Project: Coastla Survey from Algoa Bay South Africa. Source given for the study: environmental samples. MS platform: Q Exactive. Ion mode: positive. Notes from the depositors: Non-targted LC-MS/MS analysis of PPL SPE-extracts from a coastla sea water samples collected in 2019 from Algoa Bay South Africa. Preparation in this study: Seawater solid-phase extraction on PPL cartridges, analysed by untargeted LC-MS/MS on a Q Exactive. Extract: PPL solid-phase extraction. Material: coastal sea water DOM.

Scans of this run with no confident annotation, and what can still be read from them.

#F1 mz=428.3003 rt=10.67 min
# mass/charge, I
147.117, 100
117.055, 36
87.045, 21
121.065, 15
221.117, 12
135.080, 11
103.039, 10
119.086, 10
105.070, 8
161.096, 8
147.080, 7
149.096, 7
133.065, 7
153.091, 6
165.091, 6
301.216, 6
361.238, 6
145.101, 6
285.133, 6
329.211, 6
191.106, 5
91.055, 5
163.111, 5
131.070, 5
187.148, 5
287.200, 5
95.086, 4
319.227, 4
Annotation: Main product ions: 147.117 C11H15+, 117.055 C5H9O3+, 87.045 C4H7O2+. C23H42NO6+; most likely C23H38O6 as [M+NH4]+. No structure assigned. Confidence 0.86.

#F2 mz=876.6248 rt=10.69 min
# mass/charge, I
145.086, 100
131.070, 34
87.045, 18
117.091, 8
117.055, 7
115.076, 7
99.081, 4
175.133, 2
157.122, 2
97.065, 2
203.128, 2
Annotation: By mass alone: 145.086 C7H13O3+, 131.070 C6H11O3+, 87.045 C4H7O2+. No formula scored well. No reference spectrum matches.

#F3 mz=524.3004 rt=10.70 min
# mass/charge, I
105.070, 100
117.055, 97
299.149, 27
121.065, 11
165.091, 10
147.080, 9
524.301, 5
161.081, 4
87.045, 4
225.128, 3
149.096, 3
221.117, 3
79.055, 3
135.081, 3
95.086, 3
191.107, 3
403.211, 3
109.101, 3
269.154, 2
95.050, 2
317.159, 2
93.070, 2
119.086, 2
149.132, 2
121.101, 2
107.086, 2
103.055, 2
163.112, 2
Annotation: Formula candidates: C31H42NO6+ (92% of fragment height). If C31H42NO6+: peaks explained: 299.149 C15H23O6+, 117.055 C5H9O3+, 105.070 C8H9+. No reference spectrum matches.

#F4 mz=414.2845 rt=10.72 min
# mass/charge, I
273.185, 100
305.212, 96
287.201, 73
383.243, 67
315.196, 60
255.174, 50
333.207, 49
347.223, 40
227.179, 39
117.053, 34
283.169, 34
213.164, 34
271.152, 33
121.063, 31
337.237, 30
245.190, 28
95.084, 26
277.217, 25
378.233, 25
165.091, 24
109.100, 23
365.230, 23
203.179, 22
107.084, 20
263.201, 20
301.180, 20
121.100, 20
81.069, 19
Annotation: Precursor loses CH5N to 383.243. Peaks explained: 383.243 C21H35O6+, 305.212 C19H29O3+, 287.201 C19H27O2+. C22H40NO6+; most likely C22H36O6 as [M+NH4]+. No structure assigned. Confidence 0.72.

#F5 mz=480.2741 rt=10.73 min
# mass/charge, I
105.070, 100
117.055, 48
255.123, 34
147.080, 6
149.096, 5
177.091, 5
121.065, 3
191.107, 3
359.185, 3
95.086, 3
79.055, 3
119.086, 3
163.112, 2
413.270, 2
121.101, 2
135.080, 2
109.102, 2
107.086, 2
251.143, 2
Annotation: Fragment formulas: 255.123 C13H19O5+, 147.080 C10H11O+, 117.055 C5H9O3+, 105.070 C8H9+. C29H38NO5+; most likely C29H34O5 as [M+NH4]+. No structure assigned. Confidence 0.86.

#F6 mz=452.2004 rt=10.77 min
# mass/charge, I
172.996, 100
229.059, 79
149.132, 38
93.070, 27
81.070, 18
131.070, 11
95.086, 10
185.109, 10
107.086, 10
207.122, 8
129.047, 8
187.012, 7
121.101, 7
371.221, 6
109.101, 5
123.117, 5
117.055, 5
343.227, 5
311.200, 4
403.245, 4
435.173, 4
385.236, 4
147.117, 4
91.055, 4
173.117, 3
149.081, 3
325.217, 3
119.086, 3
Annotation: By mass alone: 149.132 C11H17+, 131.070 C6H11O3+, 93.070 C7H9+. No formula scored well. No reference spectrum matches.

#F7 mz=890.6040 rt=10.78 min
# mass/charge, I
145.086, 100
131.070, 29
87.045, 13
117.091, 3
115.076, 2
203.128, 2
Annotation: Fragments: 145.086 C7H13O3+, 131.070 C6H11O3+, 87.045 C4H7O2+. Tentative composition C43H88NO17+. Confidence 0.58.

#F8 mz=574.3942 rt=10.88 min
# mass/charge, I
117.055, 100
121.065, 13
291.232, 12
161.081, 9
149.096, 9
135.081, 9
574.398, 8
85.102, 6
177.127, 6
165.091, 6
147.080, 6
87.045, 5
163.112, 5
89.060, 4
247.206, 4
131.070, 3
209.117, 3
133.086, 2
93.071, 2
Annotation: Main product ions: 291.232 C19H31O2+, 161.081 C7H13O4+, 121.065 C8H9O+, 117.055 C5H9O3+. [M+NH4]+ of C30H52O9; a weak lead is CCCCCCCCCc1ccc(OCCOCCOCCOCCOCCOCCOCC(=O)OC)cc1 or something close to it. Confidence 0.52.
Possible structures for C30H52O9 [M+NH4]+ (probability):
CCCCCCCCCc1ccc(OCCOCCOCCOCCOCCOCCOCC(=O)OC)cc1 0.41
CCCCCCCCCc1ccc(OCCOCCOCCOCCOCCOCCOCCC(=O)O)cc1 0.19
other 0.40

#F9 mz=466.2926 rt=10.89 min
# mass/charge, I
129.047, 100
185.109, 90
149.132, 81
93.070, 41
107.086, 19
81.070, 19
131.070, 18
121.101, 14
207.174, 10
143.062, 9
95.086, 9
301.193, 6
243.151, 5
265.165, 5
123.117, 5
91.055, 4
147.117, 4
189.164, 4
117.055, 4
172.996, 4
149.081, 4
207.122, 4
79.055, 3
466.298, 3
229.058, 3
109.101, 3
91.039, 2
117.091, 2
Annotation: Tentative composition C24H45KNO5+. Another ion of the same compound would help confirm this. Confidence 0.64.

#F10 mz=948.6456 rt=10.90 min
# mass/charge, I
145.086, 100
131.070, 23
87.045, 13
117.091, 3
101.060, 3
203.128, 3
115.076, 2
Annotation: By mass alone: 145.086 C7H13O3+, 131.070 C6H11O3+. No formula scored well. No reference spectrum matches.

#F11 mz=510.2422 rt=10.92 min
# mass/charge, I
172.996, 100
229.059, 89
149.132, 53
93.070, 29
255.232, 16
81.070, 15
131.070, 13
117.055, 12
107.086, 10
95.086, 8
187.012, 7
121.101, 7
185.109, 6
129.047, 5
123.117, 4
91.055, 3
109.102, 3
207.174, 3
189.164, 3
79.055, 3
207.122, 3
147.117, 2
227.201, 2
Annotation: By mass alone: 149.132 C11H17+, 131.070 C6H11O3+, 93.070 C7H9+. No formula scored well. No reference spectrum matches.

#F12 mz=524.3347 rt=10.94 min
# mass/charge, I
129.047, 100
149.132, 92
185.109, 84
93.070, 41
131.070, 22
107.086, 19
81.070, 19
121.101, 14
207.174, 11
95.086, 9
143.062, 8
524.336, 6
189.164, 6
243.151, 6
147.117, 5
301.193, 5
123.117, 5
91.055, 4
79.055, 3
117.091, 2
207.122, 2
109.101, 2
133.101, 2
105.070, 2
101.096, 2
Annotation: By mass alone: 149.132 C11H17+, 131.070 C6H11O3+, 93.070 C7H9+. Formula candidates: C25H51NO8P+ (95% of fragment height). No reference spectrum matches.

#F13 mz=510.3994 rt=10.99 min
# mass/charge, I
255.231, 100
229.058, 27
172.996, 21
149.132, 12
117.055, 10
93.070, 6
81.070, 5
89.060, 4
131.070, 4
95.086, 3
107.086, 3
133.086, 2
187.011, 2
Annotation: C26H56NO8+; most likely C26H52O8 as [M+NH4]+. No structure assigned. Class: Carboxylic acids and derivatives. A better scan would help confirm this. Confidence 0.87.
Possible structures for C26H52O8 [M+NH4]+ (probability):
CCCCCCCCCCCCCOCCOCCOCCOCCOCCOCC(=O)OC 0.42
other 0.58

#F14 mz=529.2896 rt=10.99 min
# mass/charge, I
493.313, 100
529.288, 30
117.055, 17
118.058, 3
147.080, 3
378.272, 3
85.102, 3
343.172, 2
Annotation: Precursor loses HCl to 493.313. By mass alone: 117.055 C5H9O3+. No formula scored well. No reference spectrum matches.

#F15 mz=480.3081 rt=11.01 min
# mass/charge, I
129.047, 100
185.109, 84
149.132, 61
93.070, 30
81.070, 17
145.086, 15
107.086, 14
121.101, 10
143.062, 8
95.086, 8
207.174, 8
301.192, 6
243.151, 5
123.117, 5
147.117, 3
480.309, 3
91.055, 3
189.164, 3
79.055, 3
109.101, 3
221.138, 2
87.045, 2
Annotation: Main product ions: 185.109 C11H18Cl+, 149.132 C11H17+, 145.086 C7H13O3+, 129.047 C7H10Cl+, 93.070 C7H9+, 81.070 C6H9+. C24H47ClNO6+; most likely C24H43ClO6 as [M+NH4]+. No structure assigned. Confidence 0.82.

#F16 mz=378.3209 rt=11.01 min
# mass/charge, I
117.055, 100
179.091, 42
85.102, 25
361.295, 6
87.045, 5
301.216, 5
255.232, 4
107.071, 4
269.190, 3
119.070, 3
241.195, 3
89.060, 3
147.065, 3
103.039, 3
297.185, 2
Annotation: Peaks explained: 361.295 C20H41O5+, 179.091 C7H15O5+, 117.055 C5H9O3+, 87.045 C4H7O2+, 85.102 C6H13+. [M+NH4]+ of C20H40O5; a weak lead is methyl 2-[2-(2-tridecoxyethoxy)ethoxy]acetate, CCCCCCCCCCCCCOCCOCCOCC(=O)OC or something close to it. Confidence 0.54.
Possible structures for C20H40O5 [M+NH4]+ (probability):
methyl 2-[2-(2-tridecoxyethoxy)ethoxy]acetate, CCCCCCCCCCCCCOCCOCCOCC(=O)OC 0.54
other 0.46

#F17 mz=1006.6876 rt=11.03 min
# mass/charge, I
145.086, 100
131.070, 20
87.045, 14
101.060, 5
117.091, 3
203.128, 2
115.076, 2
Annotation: By mass alone: 145.086 C7H13O3+, 131.070 C6H11O3+, 87.045 C4H7O2+. No formula scored well. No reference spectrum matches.

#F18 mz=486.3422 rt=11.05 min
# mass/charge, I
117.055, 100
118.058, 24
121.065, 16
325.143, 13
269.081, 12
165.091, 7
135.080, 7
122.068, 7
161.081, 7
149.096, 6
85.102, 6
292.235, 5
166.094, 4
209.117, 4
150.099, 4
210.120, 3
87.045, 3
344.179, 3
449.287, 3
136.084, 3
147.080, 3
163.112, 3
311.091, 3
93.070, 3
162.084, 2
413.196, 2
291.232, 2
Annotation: Fragments: 165.091 C10H13O2+, 161.081 C7H13O4+, 149.096 C10H13O+, 135.080 C9H11O+, 121.065 C8H9O+, 117.055 C5H9O3+. [M+NH4]+ of C26H44O7; a weak lead is CCCCCCCCCc1ccc(OCCOCCOCCOCCOCC(=O)OC)cc1 or something close to it. Confidence 0.51.

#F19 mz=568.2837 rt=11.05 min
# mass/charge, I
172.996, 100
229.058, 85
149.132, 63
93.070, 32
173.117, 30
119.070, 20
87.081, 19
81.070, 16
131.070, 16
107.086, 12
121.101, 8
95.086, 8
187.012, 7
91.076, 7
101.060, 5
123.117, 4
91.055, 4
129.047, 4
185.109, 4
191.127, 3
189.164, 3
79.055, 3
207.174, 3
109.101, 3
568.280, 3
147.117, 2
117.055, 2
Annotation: Assigned ions: 229.058 C11H18Br+, 173.117 C9H17O3+, 172.996 C7H10Br+, 149.132 C11H17+, 119.070 C5H11O3+, 93.070 C7H9+. Tentative composition C26H51BrNO7+. Confidence 0.75.
